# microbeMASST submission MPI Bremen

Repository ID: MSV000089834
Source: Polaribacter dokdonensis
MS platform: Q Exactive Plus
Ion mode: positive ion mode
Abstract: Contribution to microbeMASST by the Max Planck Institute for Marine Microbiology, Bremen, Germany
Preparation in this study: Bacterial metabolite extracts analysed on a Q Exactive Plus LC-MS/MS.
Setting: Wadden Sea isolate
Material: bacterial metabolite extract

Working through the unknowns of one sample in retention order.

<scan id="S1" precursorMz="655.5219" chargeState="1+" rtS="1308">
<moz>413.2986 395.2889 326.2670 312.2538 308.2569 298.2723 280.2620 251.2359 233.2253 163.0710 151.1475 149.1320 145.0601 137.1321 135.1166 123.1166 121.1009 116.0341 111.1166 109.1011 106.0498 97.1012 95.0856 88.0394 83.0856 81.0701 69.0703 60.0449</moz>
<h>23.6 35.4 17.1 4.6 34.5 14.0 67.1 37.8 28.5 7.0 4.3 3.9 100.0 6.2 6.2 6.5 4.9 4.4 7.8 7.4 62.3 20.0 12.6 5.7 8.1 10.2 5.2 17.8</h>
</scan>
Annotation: Likely formula C37H70N2O7 ([M+H]+, ion C37H71N2O7+).
Peaks:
- 60.0449 = C2H6NO+
- 69.0703 = C5H9+
- 81.0701 = C6H9+
- 83.0856 = C6H11+
- 88.0394 = C3H6NO2+
- 95.0856 = C7H11+
- 97.1012 = C7H13+
- 106.0498 = C3H8NO3+
- 109.1011 = C8H13+
- 111.1166 = C8H15+
- 116.0341 = C4H6NO3+
- 121.1009 = C9H13+
- 123.1166 = C9H15+
- 135.1166 = C10H15+
- 137.1321 = C10H17+
- 145.0601 = C5H9N2O3+
- 151.1475 = C11H19+
- 163.0710 = C5H11N2O4+
- 233.2253 = C17H29+
- 251.2359 = C17H31O+
- 308.2569 = C19H34NO2+
- 312.2538 = C18H34NO3+
- 395.2889 = C22H39N2O4+
Possible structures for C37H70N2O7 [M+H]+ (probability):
- CC(C)CCCCCCCCCCCC(=O)OC(CCCCCCCCCCCC(C)C)CC(=O)NCC(=O)NC(CO)C(=O)O, p=0.30
- NAGlySer 15:0/17:0, CCCCCCCCCCCCCCC(=O)OC(CCCCCCCC)CCCCCCCC(=O)NCC(=O)NC(CO)C(=O)O, p=0.03
- something else, p=0.67

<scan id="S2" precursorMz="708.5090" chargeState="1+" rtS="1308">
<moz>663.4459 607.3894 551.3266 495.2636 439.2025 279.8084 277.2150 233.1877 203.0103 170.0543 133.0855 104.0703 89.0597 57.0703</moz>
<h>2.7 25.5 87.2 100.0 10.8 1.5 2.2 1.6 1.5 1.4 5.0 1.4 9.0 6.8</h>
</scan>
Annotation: Small ions: 133.0855 C6H13O3+, 89.0597 C4H9O2+, 57.0703 C4H9+.

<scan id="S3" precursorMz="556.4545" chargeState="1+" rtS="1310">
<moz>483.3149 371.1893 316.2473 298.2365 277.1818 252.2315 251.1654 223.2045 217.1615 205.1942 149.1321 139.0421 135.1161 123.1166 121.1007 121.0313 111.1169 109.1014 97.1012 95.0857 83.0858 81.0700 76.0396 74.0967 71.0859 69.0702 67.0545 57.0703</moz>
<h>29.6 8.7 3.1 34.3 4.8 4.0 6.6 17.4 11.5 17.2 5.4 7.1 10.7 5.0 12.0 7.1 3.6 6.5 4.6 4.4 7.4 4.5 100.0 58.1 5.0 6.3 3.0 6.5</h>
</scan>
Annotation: Likely formula C32H61NO6 ([M+H]+, ion C32H62NO6+).
Peaks:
- 57.0703 = C4H9+
- 69.0702 = C5H9+
- 71.0859 = C5H11+
- 74.0967 = C4H12N+
- 76.0396 = C2H6NO2+
- 81.0700 = C6H9+
- 83.0858 = C6H11+
- 95.0857 = C7H11+
- 97.1012 = C7H13+
- 109.1014 = C8H13+
- 121.1007 = C9H13+
- 123.1166 = C9H15+
- 135.1161 = C10H15+
- 149.1321 = C11H17+
- 205.1942 = C15H25+
- 223.2045 = C15H27O+
- 252.2315 = C16H30NO+
- 298.2365 = C17H32NO3+

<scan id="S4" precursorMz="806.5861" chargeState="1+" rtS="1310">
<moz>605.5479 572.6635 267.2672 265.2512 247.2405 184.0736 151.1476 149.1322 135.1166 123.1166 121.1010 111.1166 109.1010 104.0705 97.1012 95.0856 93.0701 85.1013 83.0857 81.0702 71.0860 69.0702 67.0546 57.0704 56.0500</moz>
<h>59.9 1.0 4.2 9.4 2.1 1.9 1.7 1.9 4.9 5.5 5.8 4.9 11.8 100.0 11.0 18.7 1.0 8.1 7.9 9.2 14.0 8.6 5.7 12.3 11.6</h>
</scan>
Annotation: A weak lead: PS 37:0, C43H84NO10P, [M+H]+.
Peaks:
- 56.0500 = C3H6N+
- 57.0704 = C4H9+
- 67.0546 = C5H7+
- 69.0702 = C5H9+
- 71.0860 = C5H11+
- 81.0702 = C6H9+
- 83.0857 = C6H11+
- 85.1013 = C6H13+
- 95.0856 = C7H11+
- 97.1012 = C7H13+
- 104.0705 = C4H10NO2+
- 109.1010 = C8H13+
- 111.1166 = C8H15+
- 121.1010 = C9H13+
- 123.1166 = C9H15+
- 135.1166 = C10H15+
- 267.2672 = C18H35O+
- 605.5479 = C39H73O4+

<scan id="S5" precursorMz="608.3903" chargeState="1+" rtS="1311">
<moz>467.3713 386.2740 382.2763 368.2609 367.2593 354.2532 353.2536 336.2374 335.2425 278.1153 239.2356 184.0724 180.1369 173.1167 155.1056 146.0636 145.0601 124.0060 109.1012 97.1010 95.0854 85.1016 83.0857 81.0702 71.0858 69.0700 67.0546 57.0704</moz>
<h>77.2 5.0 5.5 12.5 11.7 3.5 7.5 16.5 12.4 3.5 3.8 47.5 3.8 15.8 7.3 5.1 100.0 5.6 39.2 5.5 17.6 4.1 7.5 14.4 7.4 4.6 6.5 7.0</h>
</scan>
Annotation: Composition C30H59NO9P+; not identified further. Class: Glycerophospholipids.
Peaks:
- 57.0704 = C4H9+
- 67.0546 = C5H7+
- 69.0700 = C5H9+
- 71.0858 = C5H11+
- 81.0702 = C6H9+
- 83.0857 = C6H11+
- 85.1016 = C6H13+
- 95.0854 = C7H11+
- 97.1010 = C7H13+
- 109.1012 = C8H13+
- 155.1056 = C9H15O2+
- 173.1167 = C9H17O3+
- 184.0724 = C5H15NO4P+
- 335.2425 = C17H35O6+
- 336.2374 = C16H34NO6+
- 367.2593 = C18H40O5P+
- 467.3713 = C28H51O5+

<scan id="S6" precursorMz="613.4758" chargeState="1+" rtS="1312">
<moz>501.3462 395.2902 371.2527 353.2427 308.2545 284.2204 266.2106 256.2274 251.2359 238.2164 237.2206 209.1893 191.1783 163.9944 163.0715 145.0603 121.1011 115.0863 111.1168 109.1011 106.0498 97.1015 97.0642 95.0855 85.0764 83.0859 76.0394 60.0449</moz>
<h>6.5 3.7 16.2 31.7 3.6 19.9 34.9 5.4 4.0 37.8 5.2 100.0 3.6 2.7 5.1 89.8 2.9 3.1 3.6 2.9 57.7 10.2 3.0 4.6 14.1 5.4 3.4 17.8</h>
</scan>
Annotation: Likely formula C34H64N2O7 ([M+H]+, ion C34H65N2O7+). Class: Carboxylic acids and derivatives.
Peaks:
- 60.0449 = C2H6NO+
- 83.0859 = C6H11+
- 85.0764 = C4H9N2+
- 95.0855 = C7H11+
- 97.1015 = C7H13+
- 106.0498 = C3H8NO3+
- 145.0603 = C5H9N2O3+
- 163.0715 = C5H11N2O4+
- 209.1893 = C14H25O+
- 237.2206 = C16H29O+
- 238.2164 = C15H28NO+
- 256.2274 = C15H30NO2+
- 266.2106 = C16H28NO2+
- 353.2427 = C19H33N2O4+
- 371.2527 = C19H35N2O5+
Possible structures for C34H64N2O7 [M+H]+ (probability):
- CCCCCCCCCCCCCCC(=O)OC(CCCCCC)CCCCCCC(=O)NCC(=O)NC(CO)C(=O)O, p=0.10
- CCCCCCCCCCCC(CC(=O)NCC(=O)NC(CO)C(=O)O)OC(=O)CCCCCCCCCCCC(C)C (in silico), p=0.05
- something else, p=0.85

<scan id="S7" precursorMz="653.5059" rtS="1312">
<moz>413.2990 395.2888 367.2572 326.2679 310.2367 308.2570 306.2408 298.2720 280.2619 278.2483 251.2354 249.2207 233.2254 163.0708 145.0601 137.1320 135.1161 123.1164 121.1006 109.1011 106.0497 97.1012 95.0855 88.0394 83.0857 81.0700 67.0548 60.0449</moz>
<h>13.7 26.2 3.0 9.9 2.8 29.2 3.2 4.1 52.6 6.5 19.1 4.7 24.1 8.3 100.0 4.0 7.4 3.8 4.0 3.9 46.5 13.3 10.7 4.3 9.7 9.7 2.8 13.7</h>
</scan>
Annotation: Tentatively CCCCCC=CCCCCCCCC(=O)OC(CCCCCCCC)CCCCCCCC(=O)NCC(=O)NC(CO)C(=O)O or a related isomer (C37H68N2O7, [M+H]+). Class: Carboxylic acids and derivatives.
Peaks:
- 60.0449 = C2H6NO+
- 81.0700 = C6H9+
- 83.0857 = C6H11+
- 88.0394 = C3H6NO2+
- 95.0855 = C7H11+
- 97.1012 = C7H13+
- 106.0497 = C3H8NO3+
- 121.1006 = C9H13+
- 135.1161 = C10H15+
- 145.0601 = C5H9N2O3+
- 163.0708 = C5H11N2O4+
- 233.2254 = C17H29+
- 249.2207 = C17H29O+
- 278.2483 = C18H32NO+
- 308.2570 = C19H34NO2+
- 326.2679 = C19H36NO3+
- 395.2888 = C22H39N2O4+
- 413.2990 = C22H41N2O5+
Possible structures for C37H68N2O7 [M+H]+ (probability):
- CC(C)CCCCCCCC=CCCC(=O)OC(CCCCCCCCCCCC(C)C)CC(=O)NCC(=O)NC(CO)C(=O)O, p=0.30
- CCCCCC=CCCCCCCCC(=O)OC(CCCCCCCC)CCCCCCCC(=O)NCC(=O)NC(CO)C(=O)O, p=0.08
- something else, p=0.62

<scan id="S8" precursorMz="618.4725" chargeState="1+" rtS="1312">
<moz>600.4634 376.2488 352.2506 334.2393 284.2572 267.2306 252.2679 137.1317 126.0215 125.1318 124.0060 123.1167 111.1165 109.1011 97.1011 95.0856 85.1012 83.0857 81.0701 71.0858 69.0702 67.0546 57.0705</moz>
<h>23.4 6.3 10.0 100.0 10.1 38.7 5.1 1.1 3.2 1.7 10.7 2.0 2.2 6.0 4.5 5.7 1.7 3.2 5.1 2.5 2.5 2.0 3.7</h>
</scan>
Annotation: Likely formula C34H67NO6S ([M+H]+, ion C34H68NO6S+). Class: Fatty Acyls.
Peaks:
- 81.0701 = C6H9+
- 95.0856 = C7H11+
- 97.1011 = C7H13+
- 109.1011 = C8H13+
- 124.0060 = C2H6NO3S+
- 252.2679 = C17H34N+
- 267.2306 = C17H31O2+
- 284.2572 = C17H34NO2+
- 334.2393 = C17H36NO3S+
- 352.2506 = C17H38NO4S+
- 600.4634 = C34H66NO5S+
Possible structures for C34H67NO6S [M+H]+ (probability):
- CC(C)CCCCCCCCCCCC(=O)CC(=O)NC(CS(=O)(=O)O)C(O)CCCCCCCCCCCC(C)C (in silico), p=0.10
- something else, p=0.90

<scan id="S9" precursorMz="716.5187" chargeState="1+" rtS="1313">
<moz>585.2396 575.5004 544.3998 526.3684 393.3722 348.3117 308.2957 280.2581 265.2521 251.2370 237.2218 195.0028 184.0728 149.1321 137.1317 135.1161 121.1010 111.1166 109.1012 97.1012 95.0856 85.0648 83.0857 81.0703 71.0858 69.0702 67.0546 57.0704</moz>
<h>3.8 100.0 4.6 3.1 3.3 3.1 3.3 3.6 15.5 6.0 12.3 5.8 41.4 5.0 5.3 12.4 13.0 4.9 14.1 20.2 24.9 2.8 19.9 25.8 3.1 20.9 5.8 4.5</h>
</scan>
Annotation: Composition C39H75NO8P+; not identified further. Class: Glycerophospholipids.
Peaks:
- 57.0704 = C4H9+
- 67.0546 = C5H7+
- 69.0702 = C5H9+
- 81.0703 = C6H9+
- 83.0857 = C6H11+
- 95.0856 = C7H11+
- 97.1012 = C7H13+
- 109.1012 = C8H13+
- 111.1166 = C8H15+
- 121.1010 = C9H13+
- 135.1161 = C10H15+
- 137.1317 = C10H17+
- 149.1321 = C11H17+
- 184.0728 = C5H15NO4P+
- 237.2218 = C16H29O+
- 251.2370 = C17H31O+
- 265.2521 = C18H33O+

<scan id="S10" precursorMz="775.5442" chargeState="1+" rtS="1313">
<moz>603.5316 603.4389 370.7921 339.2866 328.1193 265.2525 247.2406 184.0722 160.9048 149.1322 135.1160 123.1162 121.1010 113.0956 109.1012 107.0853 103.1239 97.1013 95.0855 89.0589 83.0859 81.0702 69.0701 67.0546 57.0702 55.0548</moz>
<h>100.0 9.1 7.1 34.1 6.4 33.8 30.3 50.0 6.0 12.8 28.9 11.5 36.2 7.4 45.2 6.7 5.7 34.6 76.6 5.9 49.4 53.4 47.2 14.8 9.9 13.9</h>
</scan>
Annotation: Small ions: 149.1322 C11H17+, 135.1160 C10H15+, 123.1162 C9H15+, 121.1010 C9H13+, 109.1012 C8H13+, 107.0853 C8H11+, 97.1013 C7H13+, 95.0855 C7H11+, 83.0859 C6H11+, 81.0702 C6H9+, 69.0701 C5H9+, 67.0546 C5H7+, 57.0702 C4H9+, 55.0548 C4H7+.

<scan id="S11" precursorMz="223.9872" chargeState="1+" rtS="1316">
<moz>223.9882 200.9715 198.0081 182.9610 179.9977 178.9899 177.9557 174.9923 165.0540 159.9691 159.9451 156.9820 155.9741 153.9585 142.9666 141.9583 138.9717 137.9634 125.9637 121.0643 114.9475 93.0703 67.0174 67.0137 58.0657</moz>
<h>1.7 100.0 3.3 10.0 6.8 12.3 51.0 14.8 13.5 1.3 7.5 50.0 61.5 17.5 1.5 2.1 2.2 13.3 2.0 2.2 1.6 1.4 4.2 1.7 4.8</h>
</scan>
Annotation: Reads as inorganic or metal-containing ion.

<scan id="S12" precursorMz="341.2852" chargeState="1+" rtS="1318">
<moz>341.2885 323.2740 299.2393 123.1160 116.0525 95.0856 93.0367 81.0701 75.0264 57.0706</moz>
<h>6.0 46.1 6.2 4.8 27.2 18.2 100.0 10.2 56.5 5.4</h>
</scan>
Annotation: Small ions: 95.0856 C7H11+, 81.0701 C6H9+.

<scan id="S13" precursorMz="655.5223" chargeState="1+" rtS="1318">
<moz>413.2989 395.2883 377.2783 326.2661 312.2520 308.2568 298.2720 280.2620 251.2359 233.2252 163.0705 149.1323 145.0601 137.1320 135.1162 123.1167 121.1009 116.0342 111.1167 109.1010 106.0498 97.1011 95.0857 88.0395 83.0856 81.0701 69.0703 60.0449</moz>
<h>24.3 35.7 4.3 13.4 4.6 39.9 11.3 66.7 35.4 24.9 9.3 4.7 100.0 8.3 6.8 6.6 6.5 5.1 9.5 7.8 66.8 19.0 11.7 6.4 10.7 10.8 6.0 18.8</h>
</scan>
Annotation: Likely formula C37H70N2O7 ([M+H]+, ion C37H71N2O7+).
Peaks:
- 60.0449 = C2H6NO+
- 69.0703 = C5H9+
- 81.0701 = C6H9+
- 83.0856 = C6H11+
- 88.0395 = C3H6NO2+
- 95.0857 = C7H11+
- 97.1011 = C7H13+
- 106.0498 = C3H8NO3+
- 109.1010 = C8H13+
- 111.1167 = C8H15+
- 116.0342 = C4H6NO3+
- 121.1009 = C9H13+
- 123.1167 = C9H15+
- 135.1162 = C10H15+
- 137.1320 = C10H17+
- 145.0601 = C5H9N2O3+
- 149.1323 = C11H17+
- 163.0705 = C5H11N2O4+
- 233.2252 = C17H29+
- 251.2359 = C17H31O+
- 312.2520 = C18H34NO3+
- 413.2989 = C22H41N2O5+
Possible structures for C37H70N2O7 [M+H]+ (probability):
- CC(C)CCCCCCCCCCCC(=O)OC(CCCCCCCCCCCC(C)C)CC(=O)NCC(=O)NC(CO)C(=O)O, p=0.30
- NAGlySer 15:0/17:0, CCCCCCCCCCCCCCC(=O)OC(CCCCCCCC)CCCCCCCC(=O)NCC(=O)NC(CO)C(=O)O, p=0.03
- something else, p=0.67

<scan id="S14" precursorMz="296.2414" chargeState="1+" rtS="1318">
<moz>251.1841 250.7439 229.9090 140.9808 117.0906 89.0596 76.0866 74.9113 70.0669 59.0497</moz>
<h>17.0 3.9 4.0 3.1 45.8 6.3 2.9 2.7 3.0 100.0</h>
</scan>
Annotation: Likely formula C14H30O5 ([M+NH4]+, ion C14H34NO5+).
Peaks:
- 59.0497 = C3H7O+
- 89.0596 = C4H9O2+
- 117.0906 = C6H13O2+
- 251.1841 = C12H27O5+
Possible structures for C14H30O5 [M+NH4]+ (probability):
- CCOCC(C)OCC(C)OCC(C)OCC(C)O, p=0.27
- 2-[2-[2-(2-ethoxypropoxy)propoxy]propoxy]propan-1-ol, CCOC(C)COC(C)COC(C)COC(C)CO, p=0.08
- CCOCCCOCCCOCCCOCCCO (in silico), p=0.03
- something else, p=0.62

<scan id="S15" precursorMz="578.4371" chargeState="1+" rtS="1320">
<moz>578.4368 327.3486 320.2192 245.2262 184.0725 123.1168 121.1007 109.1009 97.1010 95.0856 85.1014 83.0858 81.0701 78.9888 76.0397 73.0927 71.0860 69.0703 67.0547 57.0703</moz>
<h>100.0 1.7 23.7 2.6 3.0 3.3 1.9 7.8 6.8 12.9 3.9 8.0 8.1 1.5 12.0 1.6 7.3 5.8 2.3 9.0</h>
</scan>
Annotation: Likely formula C32H61NO6 ([M+Na]+, ion C32H61NNaO6+). Another ion of the same compound would help confirm this.
Peaks:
- 57.0703 = C4H9+
- 67.0547 = C5H7+
- 69.0703 = C5H9+
- 71.0860 = C5H11+
- 76.0397 = C2H6NO2+
- 81.0701 = C6H9+
- 83.0858 = C6H11+
- 85.1014 = C6H13+
- 95.0856 = C7H11+
- 97.1010 = C7H13+
- 109.1009 = C8H13+
- 121.1007 = C9H13+
- 123.1168 = C9H15+
- 245.2262 = C18H29+
- 320.2192 = C17H31NNaO3+
- 578.4368 = C32H61NNaO6+ (precursor)

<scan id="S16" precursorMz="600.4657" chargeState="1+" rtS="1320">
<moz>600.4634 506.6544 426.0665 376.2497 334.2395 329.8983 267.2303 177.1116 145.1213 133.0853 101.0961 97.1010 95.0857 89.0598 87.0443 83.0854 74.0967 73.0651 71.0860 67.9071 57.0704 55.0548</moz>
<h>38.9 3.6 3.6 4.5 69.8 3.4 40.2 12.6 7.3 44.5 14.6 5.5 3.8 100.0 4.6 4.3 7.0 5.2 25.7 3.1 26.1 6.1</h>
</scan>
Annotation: Tentatively Polidocanol, CCCCCCCCCCCCOCCOCCOCCOCCOCCOCCOCCOCCOCCO or a related isomer (C30H62O10, [M+NH4]+).
Peaks:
- 55.0548 = C4H7+
- 57.0704 = C4H9+
- 71.0860 = C5H11+
- 73.0651 = C4H9O+
- 83.0854 = C6H11+
- 87.0443 = C4H7O2+
- 89.0598 = C4H9O2+
- 97.1010 = C7H13+
- 101.0961 = C6H13O+
- 133.0853 = C6H13O3+
- 145.1213 = C8H17O2+
- 177.1116 = C8H17O4+
- 600.4634 = C30H66NO10+ (precursor)
Possible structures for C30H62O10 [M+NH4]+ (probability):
- Polidocanol, CCCCCCCCCCCCOCCOCCOCCOCCOCCOCCOCCOCCOCCO, p=0.23
- something else, p=0.77

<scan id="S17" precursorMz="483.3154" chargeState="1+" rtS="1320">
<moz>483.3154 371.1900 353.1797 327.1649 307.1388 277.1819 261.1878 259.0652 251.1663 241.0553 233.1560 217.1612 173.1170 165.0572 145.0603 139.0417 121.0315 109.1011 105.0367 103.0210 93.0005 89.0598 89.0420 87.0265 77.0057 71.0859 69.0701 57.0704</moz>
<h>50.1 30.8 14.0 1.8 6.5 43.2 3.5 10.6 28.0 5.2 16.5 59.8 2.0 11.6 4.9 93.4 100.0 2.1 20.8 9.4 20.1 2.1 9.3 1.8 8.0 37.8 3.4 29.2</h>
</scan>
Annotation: Best ion formula, uncertain: C24H51O5S2+.
Peaks:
- 57.0704 = C4H9+
- 71.0859 = C5H11+
- 77.0057 = C2H5OS+
- 89.0420 = C4H9S+
- 93.0005 = C2H5O2S+
- 103.0210 = C4H7OS+
- 105.0367 = C4H9OS+
- 121.0315 = C4H9O2S+
- 139.0417 = C4H11O3S+
- 165.0572 = C6H13O3S+
- 217.1612 = C12H25OS+
- 233.1560 = C12H25O2S+
- 241.0553 = C8H17O4S2+
- 251.1663 = C12H27O3S+
- 277.1819 = C14H29O3S+
- 483.3154 = C24H51O5S2+ (precursor)
Possible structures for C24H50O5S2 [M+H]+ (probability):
- CCCCC(CC)COCCS(=O)CCOCCS(=O)CCOCC(CC)CCCC (in silico), p=0.09
- CCCCCCCCOCCS(=O)CCOCCS(=O)CCOCCCCCCCC (in silico), p=0.03
- something else, p=0.88

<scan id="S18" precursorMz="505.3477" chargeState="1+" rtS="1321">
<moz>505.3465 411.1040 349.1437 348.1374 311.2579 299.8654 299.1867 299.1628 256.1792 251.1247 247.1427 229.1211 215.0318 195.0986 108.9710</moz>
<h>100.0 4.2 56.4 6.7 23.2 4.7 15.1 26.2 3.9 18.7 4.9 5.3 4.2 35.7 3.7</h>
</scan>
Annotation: Best ion formula, uncertain: C28H50NaO6+. This scan alone may not settle the call.

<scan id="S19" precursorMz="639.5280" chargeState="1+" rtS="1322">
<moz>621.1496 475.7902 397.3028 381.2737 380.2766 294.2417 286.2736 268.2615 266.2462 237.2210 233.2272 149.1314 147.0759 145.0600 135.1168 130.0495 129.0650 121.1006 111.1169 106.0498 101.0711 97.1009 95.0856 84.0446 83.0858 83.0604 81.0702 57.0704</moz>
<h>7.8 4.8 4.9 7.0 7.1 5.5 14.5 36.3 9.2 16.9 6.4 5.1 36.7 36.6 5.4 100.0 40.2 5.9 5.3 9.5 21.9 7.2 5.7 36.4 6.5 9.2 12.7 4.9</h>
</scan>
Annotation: Likely formula C37H70N2O6 ([M+H]+, ion C37H71N2O6+). Class: Carboxylic acids and derivatives. This scan alone may not settle the call.
Peaks:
- 57.0704 = C4H9+
- 81.0702 = C6H9+
- 83.0604 = C4H7N2+
- 83.0858 = C6H11+
- 84.0446 = C4H6NO+
- 95.0856 = C7H11+
- 97.1009 = C7H13+
- 101.0711 = C4H9N2O+
- 106.0498 = C3H8NO3+
- 111.1169 = C8H15+
- 121.1006 = C9H13+
- 129.0650 = C5H9N2O2+
- 130.0495 = C5H8NO3+
- 135.1168 = C10H15+
- 145.0600 = C5H9N2O3+
- 147.0759 = C5H11N2O3+
- 149.1314 = C11H17+
- 237.2210 = C16H29O+
- 286.2736 = C17H36NO2+
- 294.2417 = C18H32NO2+
- 381.2737 = C21H37N2O4+
